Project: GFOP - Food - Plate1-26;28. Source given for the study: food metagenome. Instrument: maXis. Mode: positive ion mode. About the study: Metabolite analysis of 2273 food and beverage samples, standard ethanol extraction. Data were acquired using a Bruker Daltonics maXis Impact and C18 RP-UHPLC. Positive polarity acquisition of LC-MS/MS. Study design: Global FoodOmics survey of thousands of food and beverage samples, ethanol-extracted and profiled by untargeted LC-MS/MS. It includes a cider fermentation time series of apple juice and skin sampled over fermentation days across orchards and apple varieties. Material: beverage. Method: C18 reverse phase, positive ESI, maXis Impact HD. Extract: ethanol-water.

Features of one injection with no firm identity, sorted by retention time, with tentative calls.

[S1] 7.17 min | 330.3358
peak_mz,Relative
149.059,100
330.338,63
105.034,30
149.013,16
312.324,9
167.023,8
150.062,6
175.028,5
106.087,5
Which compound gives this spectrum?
Ion formula probably C20H44NO2+. This scan alone may not settle the call.

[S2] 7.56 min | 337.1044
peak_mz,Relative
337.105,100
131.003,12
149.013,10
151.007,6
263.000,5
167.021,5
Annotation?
Ion formula C18H18NaO5+; adduct and structure open. This ion alone may not settle the call.

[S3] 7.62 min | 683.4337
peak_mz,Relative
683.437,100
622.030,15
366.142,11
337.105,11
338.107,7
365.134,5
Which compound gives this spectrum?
Ion formula C35H64NaO11+; adduct and structure open. This ion alone may not settle the call.
